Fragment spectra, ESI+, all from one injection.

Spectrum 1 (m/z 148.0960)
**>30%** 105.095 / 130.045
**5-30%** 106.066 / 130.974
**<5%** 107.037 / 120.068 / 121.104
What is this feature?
Tentative composition C6H14NO3+. Some main peaks are unassigned, so the spectrum may be mixed. Observed at 17.5 min.

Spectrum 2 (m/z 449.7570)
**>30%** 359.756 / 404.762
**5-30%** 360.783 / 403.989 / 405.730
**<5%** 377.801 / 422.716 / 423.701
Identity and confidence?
Reads as inorganic or metal-containing ion. (p = 0.65). Observed at 23.5 min.

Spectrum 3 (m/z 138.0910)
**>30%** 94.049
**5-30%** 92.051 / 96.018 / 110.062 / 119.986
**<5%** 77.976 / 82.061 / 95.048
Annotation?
Tentative composition C8H12NO+. Some main peaks are unassigned, so the spectrum may be mixed. Observed at 14.0 min.

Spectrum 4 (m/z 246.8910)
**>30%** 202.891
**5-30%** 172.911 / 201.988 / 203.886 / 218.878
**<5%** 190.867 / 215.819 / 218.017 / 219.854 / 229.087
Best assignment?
Reads as inorganic or metal-containing ion. (p = 0.65). Observed at 35.0 min.

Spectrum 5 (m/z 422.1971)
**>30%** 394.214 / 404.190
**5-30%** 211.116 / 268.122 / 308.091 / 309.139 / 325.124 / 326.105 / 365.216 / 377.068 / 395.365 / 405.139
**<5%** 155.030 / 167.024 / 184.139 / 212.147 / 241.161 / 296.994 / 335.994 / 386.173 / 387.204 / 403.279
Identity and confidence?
Tentative composition C25H28NO5+. Observed at 4.2 min.

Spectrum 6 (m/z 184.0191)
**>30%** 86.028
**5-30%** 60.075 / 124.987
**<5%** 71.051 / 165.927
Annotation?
Tentative composition C4H11NO3PS+. (p = 0.62). Observed at 22.8 min.

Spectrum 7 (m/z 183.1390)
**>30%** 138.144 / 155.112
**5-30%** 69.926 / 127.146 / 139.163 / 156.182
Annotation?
Tentative composition C11H19O2+. Some main peaks are unassigned, so the spectrum may be mixed. Observed at 20.0 min.

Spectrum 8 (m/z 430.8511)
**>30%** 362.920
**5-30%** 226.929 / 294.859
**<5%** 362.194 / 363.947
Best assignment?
Reads as inorganic or metal-containing ion. (p = 0.65). Observed at 1.4 min.

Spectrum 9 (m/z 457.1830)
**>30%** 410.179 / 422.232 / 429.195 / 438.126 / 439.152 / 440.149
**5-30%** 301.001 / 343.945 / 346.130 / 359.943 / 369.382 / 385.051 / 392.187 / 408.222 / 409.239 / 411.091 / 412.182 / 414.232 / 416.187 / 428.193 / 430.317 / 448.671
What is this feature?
Tentative composition C27H23F2N4O+. Some main peaks are unassigned, so the spectrum may be mixed. Observed at 9.3 min.

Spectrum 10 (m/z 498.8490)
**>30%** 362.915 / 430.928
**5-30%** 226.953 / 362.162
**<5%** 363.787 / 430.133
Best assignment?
Reads as inorganic or metal-containing ion. (p = 0.65). Observed at 1.4 min.

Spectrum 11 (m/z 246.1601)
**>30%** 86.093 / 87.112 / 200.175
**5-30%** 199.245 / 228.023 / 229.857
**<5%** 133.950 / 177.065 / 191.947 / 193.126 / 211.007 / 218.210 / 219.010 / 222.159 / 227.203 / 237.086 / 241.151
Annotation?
Composition C14H20N3O+; not identified further. Some main peaks are unassigned, so the spectrum may be mixed. Observed at 15.0 min.

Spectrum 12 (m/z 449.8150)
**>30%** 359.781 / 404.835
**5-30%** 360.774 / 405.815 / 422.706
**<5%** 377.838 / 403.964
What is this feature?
Reads as inorganic or metal-containing ion. (p = 0.65). Observed at 21.8 min.

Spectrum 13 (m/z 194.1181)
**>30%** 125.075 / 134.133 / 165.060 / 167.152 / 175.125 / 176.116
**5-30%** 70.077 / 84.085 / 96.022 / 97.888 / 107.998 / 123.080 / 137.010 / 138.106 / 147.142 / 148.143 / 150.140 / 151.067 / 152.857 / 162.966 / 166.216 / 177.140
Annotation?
Tentative composition C11H16NO2+. Some main peaks are unassigned, so the spectrum may be mixed. Observed at 12.5 min.

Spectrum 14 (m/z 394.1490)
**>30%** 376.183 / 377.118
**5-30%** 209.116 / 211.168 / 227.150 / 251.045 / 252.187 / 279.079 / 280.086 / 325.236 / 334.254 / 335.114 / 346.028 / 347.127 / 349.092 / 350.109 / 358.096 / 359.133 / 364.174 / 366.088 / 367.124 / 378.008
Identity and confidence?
Tentative composition C19H24NO8+. Some main peaks are unassigned, so the spectrum may be mixed. Observed at 2.0 min.

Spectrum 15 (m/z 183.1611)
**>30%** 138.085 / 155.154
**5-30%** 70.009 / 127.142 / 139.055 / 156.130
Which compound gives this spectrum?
Tentative composition C9H19N4+. Some main peaks are unassigned, so the spectrum may be mixed. Observed at 18.6 min.

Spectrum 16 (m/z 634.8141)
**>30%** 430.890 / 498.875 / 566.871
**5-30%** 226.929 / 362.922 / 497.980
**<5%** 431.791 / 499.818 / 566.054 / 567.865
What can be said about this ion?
Reads as inorganic or metal-containing ion. (p = 0.65). Observed at 1.5 min.

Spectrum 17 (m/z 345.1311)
**>30%** 297.072 / 327.119 [C17H20NaO5+] / 328.090
**5-30%** 201.043 / 231.040 / 297.999 / 299.083 / 301.123 / 309.072 / 309.999 / 317.127
**<5%** 193.112 / 228.234 / 230.088 / 267.139 / 279.121 / 282.120 / 283.045 / 285.107 [C15H18NaO4+] / 300.026 / 316.190 / 318.058
Which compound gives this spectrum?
Tentative composition C17H22NaO6+. (p = 0.57). Observed at 2.2 min.

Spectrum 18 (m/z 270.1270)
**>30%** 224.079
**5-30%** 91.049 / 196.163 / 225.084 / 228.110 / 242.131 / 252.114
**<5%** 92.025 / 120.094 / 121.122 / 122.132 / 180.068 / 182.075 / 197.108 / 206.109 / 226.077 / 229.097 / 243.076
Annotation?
Tentative composition C14H21ClNO2+. Some main peaks are unassigned, so the spectrum may be mixed. Observed at 11.0 min.

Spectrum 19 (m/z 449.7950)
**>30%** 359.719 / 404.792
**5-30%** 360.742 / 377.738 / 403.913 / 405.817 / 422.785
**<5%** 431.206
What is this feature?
Reads as inorganic or metal-containing ion. (p = 0.65). Observed at 21.6 min.

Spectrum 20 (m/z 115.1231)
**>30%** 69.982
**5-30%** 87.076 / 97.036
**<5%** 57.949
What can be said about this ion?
Tentative composition C6H15N2+. Some main peaks are unassigned, so the spectrum may be mixed. Observed at 2.9 min.

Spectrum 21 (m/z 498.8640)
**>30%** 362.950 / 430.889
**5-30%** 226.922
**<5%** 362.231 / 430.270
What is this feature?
Reads as inorganic or metal-containing ion. (p = 0.65). Observed at 1.5 min.

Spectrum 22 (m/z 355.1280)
**>30%** 198.079
**5-30%** 199.041 / 226.105 / 241.072 / 242.063 / 243.034 / 309.124 [C18H17N2O3+] / 310.138 / 311.143 / 312.122 [C18H18NO4+] / 326.101 [C18H16NO5+] / 327.101
**<5%** 239.072 / 268.154 / 281.049 / 298.118 / 299.095 / 308.190 / 313.039 / 337.109
What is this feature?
Tentative composition C19H19N2O5+. (p = 0.81). Observed at 16.2 min.
Candidates for C19H18N2O5 [M+H]+, with the chance of each: 11% O=C(Cc1c[nH]c2ccccc12)NC(Cc1ccc(O)c(O)c1)C(=O)O (in silico) | 89% none of these

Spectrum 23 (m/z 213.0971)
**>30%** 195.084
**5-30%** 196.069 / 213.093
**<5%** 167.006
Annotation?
Tentative composition C8H13N4O3+. Observed at 17.7 min.

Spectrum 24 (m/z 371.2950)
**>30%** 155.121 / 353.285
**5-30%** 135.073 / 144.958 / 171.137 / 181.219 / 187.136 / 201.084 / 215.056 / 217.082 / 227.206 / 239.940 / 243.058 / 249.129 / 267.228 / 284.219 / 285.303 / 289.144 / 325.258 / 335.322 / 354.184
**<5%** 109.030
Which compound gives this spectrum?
Tentative composition C25H39O2+. Some main peaks are unassigned, so the spectrum may be mixed. Observed at 20.5 min.

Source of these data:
Species: Trichophyton erinacei
Mass spectrometer: Orbitrap Fusion
Medium: Sabouraud dextrose broth
Material: culture broth extract
Extract: HP-20 resin, acetone eluate
Strain: IMI 101051
Title: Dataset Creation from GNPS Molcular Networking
Tags: Hedgehog, Trichophyton, Benzylpenicillin
